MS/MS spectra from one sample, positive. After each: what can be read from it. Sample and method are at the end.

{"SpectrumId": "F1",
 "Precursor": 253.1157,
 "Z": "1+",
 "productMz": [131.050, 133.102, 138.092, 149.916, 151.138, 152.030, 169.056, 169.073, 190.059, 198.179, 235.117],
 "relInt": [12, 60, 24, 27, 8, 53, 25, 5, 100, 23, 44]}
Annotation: Best ion formula, uncertain: C10H18N2NaO4+. This ion alone may not settle the call. It comes off at 0.8 min.

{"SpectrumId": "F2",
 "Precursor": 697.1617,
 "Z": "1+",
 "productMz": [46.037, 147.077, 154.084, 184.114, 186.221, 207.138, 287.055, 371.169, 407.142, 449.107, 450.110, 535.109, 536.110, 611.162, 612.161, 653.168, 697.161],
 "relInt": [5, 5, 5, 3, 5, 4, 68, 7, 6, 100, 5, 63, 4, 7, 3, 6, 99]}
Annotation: Ion C30H33O19+, likely [M+H]+ of C30H32O19; structure open. It comes off at 1.4 min.
Assigned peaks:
  697.161 precursor
  653.168 C29H33O17+ (CO2 lost)
  611.162 C27H31O16+ (C3H2O3 lost)
  535.109 C24H23O14+ (C6H10O5 lost)
  449.107 C21H21O11+
  371.169 C18H27O8+
  287.055 C15H11O6+
  207.138 C13H19O2+

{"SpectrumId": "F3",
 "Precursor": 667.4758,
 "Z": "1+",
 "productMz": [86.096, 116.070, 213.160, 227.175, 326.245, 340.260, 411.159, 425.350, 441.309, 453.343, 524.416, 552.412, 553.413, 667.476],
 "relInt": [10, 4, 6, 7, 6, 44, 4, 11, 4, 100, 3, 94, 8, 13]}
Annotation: Best ion formula, uncertain: C34H63N6O7+. It comes off at 1.4 min.
Assigned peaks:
  667.476 precursor
  552.412 C29H54N5O5+ (C5H9NO2 lost)
  453.343 C24H45N4O4+
  340.260 C18H34N3O3+
  227.175 C12H23N2O2+
  213.160 C11H21N2O2+
  86.096 C5H12N+

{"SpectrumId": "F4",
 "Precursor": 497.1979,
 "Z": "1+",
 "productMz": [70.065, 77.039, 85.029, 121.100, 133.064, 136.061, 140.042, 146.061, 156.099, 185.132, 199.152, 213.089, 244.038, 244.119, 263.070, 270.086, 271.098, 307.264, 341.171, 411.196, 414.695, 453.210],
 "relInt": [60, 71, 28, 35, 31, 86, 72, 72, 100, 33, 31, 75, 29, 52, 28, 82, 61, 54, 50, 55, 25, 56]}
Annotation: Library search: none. No formula scored well. Precursor loses C3H2O3 to 411.196. Small ions: 85.029 C4H5O2+, 77.039 C6H5+, 70.065 C4H8N+. Commonly read as 70.065 (proline immonium), though other structures fit. It comes off at 1.5 min.

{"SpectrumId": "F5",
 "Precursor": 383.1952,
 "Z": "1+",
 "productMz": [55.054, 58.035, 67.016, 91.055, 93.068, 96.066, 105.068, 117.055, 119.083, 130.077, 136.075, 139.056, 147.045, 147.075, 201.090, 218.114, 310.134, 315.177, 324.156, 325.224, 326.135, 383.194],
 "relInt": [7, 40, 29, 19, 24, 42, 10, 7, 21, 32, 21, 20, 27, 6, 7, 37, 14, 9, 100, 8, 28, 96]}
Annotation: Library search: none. No formula scored well. Small ions: 147.075 C5H11N2O3+, 117.055 C5H9O3+, 91.055 C7H7+, 55.054 C4H7+. Commonly read as 91.055 (benzyl or tropylium), though other structures fit. It comes off at 1.6 min.

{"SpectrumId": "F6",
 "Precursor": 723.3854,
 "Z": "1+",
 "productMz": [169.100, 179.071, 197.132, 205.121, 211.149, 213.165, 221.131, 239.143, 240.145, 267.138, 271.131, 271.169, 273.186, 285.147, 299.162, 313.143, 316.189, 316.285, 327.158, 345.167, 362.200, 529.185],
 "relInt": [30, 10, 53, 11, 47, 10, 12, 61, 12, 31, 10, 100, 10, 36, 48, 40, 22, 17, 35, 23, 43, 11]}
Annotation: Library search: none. No formula scored well. Small ions: 169.100 C13H13+. It comes off at 1.8 min.

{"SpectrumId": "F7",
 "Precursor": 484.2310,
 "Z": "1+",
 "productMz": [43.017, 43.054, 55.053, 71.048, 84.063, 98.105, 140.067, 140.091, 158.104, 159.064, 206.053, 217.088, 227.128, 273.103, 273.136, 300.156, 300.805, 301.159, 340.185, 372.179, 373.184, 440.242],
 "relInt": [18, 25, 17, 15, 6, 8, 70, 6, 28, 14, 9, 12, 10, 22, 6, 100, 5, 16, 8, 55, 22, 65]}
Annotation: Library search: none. No formula scored well. Precursor loses CO2 to 440.242. Small ions: 55.053 C4H7+, 43.054 C3H7+, 43.017 C2H3O+. It comes off at 2.4 min.

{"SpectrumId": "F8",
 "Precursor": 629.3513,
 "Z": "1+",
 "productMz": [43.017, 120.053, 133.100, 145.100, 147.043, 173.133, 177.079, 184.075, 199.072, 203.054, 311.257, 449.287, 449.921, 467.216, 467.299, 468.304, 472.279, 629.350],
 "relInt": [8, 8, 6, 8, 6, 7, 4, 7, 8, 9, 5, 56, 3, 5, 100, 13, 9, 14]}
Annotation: Ion C30H54NaO12+, likely [M+Na]+ of C30H54O12; structure open. It comes off at 2.8 min.
Assigned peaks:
  629.350 precursor
  449.287 C24H42NaO6+ (C6H12O6 lost)
  203.054 C8H11O6+
  173.133 C13H17+
  147.043 C9H7O2+
  145.100 C11H13+
  133.100 C10H13+
  43.017 C2H3O+
Ranked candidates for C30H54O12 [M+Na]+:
  CCCCCCCCC=CCCCCCCCC(=O)OCC1OC(CO)(OC2OC(CO)C(O)C(O)C2O)C(O)C1O (13%)
  CCCCCCCCC=CCCCCCCCC(=O)OCC1OC(OC2(CO)OC(CO)C(O)C2O)C(O)C(O)C1O (9%)
  CCCCCCCCC=CCCCCCCCC(=O)OCC1OC(OC2OC(CO)C(O)C(O)C2O)C(O)C(O)C1O (6%)
  CCCCCCCCC=CCCCCCCCC(=O)OCC1(OC2OC(CO)C(O)C(O)C2O)OC(CO)C(O)C1O (6%)
  other (66%)

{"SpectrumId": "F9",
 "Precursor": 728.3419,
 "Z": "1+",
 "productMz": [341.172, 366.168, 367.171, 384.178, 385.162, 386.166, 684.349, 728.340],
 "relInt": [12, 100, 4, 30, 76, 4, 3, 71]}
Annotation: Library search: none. Formula candidates: C42H50NO10+ (100% of fragment height). It comes off at 3.0 min.

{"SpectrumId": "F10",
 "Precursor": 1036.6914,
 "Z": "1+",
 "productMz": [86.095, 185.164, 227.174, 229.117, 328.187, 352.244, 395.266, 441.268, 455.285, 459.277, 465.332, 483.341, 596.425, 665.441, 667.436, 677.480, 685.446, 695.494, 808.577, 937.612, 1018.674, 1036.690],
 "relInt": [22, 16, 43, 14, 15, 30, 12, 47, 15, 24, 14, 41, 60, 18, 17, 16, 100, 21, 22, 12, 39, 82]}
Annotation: Tentatively CCC(C)CCCCCCCC1CC(=O)NC(CCC(=O)OC)C(=O)NC(CC(C)C)C(=O)NC(CC(C)C)C(=O)NC(C(C)C)C(=O)NC(CC(=O)O)C(=O)NC(CC(C)C)C(=O)NC(CC(C)C)C(=O)O1 or a related isomer (C53H93N7O13, [M+H]+). It comes off at 5.2 min.
Assigned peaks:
  1036.690 precursor
  1018.674 C53H92N7O12+ (H2O lost)
  937.612 C49H85N4O13+ (C4H9N3 lost)
  229.117 C10H17N2O4+
  227.174 C12H23N2O2+
  185.164 C10H21N2O+
  86.095 C5H12N+

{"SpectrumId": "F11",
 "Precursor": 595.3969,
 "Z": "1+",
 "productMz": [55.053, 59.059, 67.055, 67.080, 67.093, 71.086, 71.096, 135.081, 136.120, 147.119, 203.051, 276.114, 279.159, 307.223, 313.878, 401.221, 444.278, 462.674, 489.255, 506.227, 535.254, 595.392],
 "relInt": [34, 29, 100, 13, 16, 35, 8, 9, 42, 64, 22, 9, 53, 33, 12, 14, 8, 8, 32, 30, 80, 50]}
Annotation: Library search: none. No formula scored well. Small ions: 71.086 C5H11+, 67.055 C5H7+. It comes off at 5.4 min.

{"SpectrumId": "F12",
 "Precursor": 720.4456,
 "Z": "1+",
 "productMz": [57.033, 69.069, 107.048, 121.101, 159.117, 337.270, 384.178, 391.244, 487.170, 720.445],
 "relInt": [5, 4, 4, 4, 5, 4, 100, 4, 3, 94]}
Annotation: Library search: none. No formula scored well. Small ions: 159.117 C12H15+, 57.033 C3H5O+. It comes off at 5.6 min.

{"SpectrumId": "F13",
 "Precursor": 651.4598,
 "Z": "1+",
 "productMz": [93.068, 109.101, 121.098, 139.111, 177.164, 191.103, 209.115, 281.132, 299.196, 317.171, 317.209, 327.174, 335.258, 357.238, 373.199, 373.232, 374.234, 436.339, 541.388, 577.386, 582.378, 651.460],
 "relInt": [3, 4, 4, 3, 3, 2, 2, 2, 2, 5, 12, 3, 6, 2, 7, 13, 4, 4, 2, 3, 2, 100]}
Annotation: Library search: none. No formula scored well. Small ions: 109.101 C8H13+. It comes off at 6.2 min.

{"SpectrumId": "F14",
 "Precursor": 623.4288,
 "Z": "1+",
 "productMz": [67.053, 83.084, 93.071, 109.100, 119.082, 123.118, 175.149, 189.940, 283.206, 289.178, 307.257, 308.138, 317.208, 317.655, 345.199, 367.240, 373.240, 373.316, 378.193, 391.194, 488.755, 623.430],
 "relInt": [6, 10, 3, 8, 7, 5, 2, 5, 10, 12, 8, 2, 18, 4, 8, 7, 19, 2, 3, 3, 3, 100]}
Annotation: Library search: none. No formula scored well. Small ions: 123.118 C9H15+, 93.071 C7H9+, 83.084 C6H11+. It comes off at 6.2 min.

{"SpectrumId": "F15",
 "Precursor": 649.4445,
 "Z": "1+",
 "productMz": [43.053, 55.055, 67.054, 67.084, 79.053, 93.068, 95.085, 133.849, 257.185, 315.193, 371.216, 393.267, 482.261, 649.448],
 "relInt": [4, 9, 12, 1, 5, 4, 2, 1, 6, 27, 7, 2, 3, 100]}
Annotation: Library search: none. No formula scored well. Small ions: 67.054 C5H7+, 55.055 C4H7+, 43.053 C3H7+. It comes off at 6.3 min.

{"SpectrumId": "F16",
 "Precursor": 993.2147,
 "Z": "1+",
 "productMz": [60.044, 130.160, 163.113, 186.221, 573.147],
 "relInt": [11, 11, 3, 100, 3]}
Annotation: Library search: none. No formula scored well. Small ions: 130.160 C8H20N+, 60.044 C2H6NO+. It comes off at 7.8 min.

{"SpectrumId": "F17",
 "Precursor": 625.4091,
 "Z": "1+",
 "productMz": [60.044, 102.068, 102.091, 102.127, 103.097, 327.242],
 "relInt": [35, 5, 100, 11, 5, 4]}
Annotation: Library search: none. No formula scored well. Small ions: 102.127 C6H16N+, 60.044 C2H6NO+. It comes off at 8.5 min.

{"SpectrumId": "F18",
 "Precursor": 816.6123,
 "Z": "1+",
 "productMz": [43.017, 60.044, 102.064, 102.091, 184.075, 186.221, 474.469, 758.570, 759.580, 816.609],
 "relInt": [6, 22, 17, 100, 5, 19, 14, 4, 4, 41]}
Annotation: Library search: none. No formula scored well. Small ions: 60.044 C2H6NO+, 43.017 C2H3O+. It comes off at 9.8 min.

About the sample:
Species: Thapsia garganica
Preparation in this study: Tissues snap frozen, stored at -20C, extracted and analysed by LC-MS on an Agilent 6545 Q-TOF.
Project: Thapsia Chemical Defense
